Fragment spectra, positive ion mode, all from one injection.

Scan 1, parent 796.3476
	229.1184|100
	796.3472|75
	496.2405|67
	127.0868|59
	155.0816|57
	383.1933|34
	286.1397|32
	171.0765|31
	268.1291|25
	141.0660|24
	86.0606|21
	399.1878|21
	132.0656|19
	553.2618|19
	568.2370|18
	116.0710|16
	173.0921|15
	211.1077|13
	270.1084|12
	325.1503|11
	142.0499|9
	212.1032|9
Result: Small ions: 173.0921 C7H13N2O3+, 171.0765 C7H11N2O3+, 155.0816 C7H11N2O2+, 142.0499 C6H8NO3+, 141.0660 C6H9N2O2+, 132.0656 C5H10NO3+, 127.0868 C6H11N2O+, 116.0710 C5H10NO2+, 86.0606 C4H8NO+. Retention time: 1.3 min.

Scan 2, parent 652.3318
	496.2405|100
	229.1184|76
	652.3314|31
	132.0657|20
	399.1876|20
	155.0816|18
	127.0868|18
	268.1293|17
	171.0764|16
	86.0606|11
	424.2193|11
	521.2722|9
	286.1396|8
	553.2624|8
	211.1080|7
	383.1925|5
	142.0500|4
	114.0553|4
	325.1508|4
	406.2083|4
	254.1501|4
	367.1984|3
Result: Likely formula C29H45N7O10 ([M+H]+, ion C29H46N7O10+). Confidence 0.77. Retention time: 1.3 min.
Annotated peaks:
- 86.0606 C4H8NO+
- 114.0553 C5H8NO2+
- 127.0868 C6H11N2O+
- 132.0657 C5H10NO3+
- 142.0500 C6H8NO3+
- 155.0816 C7H11N2O2+
- 171.0764 C7H11N2O3+
- 211.1080 C10H15N2O3+
- 229.1184 C10H17N2O4+
- 268.1293 C12H18N3O4+
- 286.1396 C12H20N3O5+
- 399.1876 C17H27N4O7+
- 496.2405 C22H34N5O8+
- 521.2722 C24H37N6O7+
- 553.2624 C24H37N6O9+
- 652.3314 precursor

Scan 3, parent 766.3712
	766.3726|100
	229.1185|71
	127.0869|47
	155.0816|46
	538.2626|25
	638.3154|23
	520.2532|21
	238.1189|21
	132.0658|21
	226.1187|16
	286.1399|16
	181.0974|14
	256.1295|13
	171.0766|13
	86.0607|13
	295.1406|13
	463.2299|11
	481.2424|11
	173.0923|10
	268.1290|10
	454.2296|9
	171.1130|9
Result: Small ions: 173.0923 C7H13N2O3+, 171.1130 C8H15N2O2+, 171.0766 C7H11N2O3+, 155.0816 C7H11N2O2+, 132.0658 C5H10NO3+, 127.0869 C6H11N2O+, 86.0607 C4H8NO+. Retention time: 1.3 min.

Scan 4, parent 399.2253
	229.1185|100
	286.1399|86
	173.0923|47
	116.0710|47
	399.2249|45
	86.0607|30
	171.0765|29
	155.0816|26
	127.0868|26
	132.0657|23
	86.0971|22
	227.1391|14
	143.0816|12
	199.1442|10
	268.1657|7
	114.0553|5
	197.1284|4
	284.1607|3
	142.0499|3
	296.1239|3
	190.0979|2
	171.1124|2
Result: Ion formula probably C18H31N4O6+. Confidence 0.81. Retention time: 1.3 min.
Annotated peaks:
- 86.0607 C4H8NO+
- 86.0971 C5H12N+
- 114.0553 C5H8NO2+
- 116.0710 C5H10NO2+
- 127.0868 C6H11N2O+
- 132.0657 C5H10NO3+
- 143.0816 C6H11N2O2+
- 155.0816 C7H11N2O2+
- 171.0765 C7H11N2O3+
- 173.0923 C7H13N2O3+
- 199.1442 C10H19N2O2+
- 227.1391 C11H19N2O3+
- 229.1185 C10H17N2O4+
- 268.1657 C13H22N3O3+
- 286.1399 C12H20N3O5+
- 399.2249 precursor

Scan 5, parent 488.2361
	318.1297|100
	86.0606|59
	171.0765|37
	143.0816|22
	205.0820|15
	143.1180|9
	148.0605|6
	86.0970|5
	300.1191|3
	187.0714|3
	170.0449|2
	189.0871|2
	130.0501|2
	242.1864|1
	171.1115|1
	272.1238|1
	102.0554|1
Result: Tentatively CC(C)CC(NC(=O)CN)C(=O)N1CC(O)CC1C(=O)NCC(=O)NC(CCC(=O)O)C(=O)O or a related isomer (C20H33N5O9, [M+H]+). Class: Carboxylic acids and derivatives. Confidence 0.52. Retention time: 1.3 min.
Candidates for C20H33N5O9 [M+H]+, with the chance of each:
- 0.41 CC(C)CC(NC(=O)CN)C(=O)N1CC(O)CC1C(=O)NCC(=O)NC(CCC(=O)O)C(=O)O
- 0.04 CCC(C)C(NC(=O)CN)C(=O)N1CC(O)CC1C(=O)NCC(=O)NC(CCC(=O)O)C(=O)O (in silico)
- 0.55 other
Annotated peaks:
- 86.0606 C4H8NO+
- 86.0970 C5H12N+
- 143.0816 C6H11N2O2+
- 143.1180 C7H15N2O+
- 148.0605 C5H10NO4+
- 171.0765 C7H11N2O3+
- 205.0820 C7H13N2O5+
- 318.1297 C12H20N3O7+

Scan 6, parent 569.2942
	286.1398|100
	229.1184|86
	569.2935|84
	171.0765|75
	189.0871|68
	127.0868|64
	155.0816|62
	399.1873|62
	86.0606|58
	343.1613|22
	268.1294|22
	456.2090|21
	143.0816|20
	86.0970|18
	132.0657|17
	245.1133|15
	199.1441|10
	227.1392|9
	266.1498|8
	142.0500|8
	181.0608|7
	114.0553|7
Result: Likely formula C25H40N6O9 ([M+H]+, ion C25H41N6O9+). Confidence 0.80. Retention time: 1.3 min.
Annotated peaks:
- 86.0606 C4H8NO+
- 86.0970 C5H12N+
- 114.0553 C5H8NO2+
- 127.0868 C6H11N2O+
- 132.0657 C5H10NO3+
- 142.0500 C6H8NO3+
- 143.0816 C6H11N2O2+
- 155.0816 C7H11N2O2+
- 171.0765 C7H11N2O3+
- 181.0608 C8H9N2O3+
- 189.0871 C7H13N2O4+
- 199.1441 C10H19N2O2+
- 227.1392 C11H19N2O3+
- 229.1184 C10H17N2O4+
- 245.1133 C10H17N2O5+
- 266.1498 C13H20N3O3+
- 268.1294 C12H18N3O4+
- 286.1398 C12H20N3O5+
- 343.1613 C14H23N4O6+
- 399.1873 C17H27N4O7+
- 456.2090 C19H30N5O8+
- 569.2935 precursor

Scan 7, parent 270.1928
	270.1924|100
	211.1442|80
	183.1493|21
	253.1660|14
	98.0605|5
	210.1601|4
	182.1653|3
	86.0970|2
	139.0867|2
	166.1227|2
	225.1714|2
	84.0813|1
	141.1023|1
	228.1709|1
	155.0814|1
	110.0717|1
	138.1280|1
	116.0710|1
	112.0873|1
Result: Tentatively cyclo(L-Leu-Arg), CC(C)CC1NC(=O)C(CCCNC(=N)N)NC1=O or a related isomer (C12H23N5O2, [M+H]+). Class: Carboxylic acids and derivatives. Confidence 0.51. Retention time: 1.3 min.
Candidates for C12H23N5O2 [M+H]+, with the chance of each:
- 0.36 cyclo(L-Leu-Arg), CC(C)CC1NC(=O)C(CCCNC(=N)N)NC1=O
- 0.08 CCC(C)C1NC(=O)C(CCCNC(=N)N)NC1=O (in silico)
- 0.56 other
Annotated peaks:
- 98.0605 C5H8NO+
- 183.1493 C10H19N2O+
- 210.1601 C11H20N3O+
- 211.1442 C11H19N2O2+
- 253.1660 C12H21N4O2+
- 270.1924 precursor

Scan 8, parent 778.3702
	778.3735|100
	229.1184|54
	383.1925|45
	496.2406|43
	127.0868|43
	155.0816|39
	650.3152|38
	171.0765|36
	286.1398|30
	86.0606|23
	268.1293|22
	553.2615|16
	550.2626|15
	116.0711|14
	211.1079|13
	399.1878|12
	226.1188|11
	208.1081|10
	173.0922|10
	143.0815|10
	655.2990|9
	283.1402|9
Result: Likely formula C34H51N9O12 ([M+H]+, ion C34H52N9O12+). Class: Polypeptides. Confidence 0.77. Retention time: 1.3 min.
Annotated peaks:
- 86.0606 C4H8NO+
- 116.0711 C5H10NO2+
- 127.0868 C6H11N2O+
- 143.0815 C6H11N2O2+
- 155.0816 C7H11N2O2+
- 171.0765 C7H11N2O3+
- 173.0922 C7H13N2O3+
- 208.1081 C10H14N3O2+
- 211.1079 C10H15N2O3+
- 226.1188 C10H16N3O3+
- 229.1184 C10H17N2O4+
- 268.1293 C12H18N3O4+
- 286.1398 C12H20N3O5+
- 553.2615 C24H37N6O9+
- 650.3152 C29H44N7O10+
- 778.3735 precursor

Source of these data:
Organism: Alteromonas
Instrument: Q Exactive
Medium: iron-supplemented medium
Genotype: wild type
Extract: PPL SPE, not acidified
Project: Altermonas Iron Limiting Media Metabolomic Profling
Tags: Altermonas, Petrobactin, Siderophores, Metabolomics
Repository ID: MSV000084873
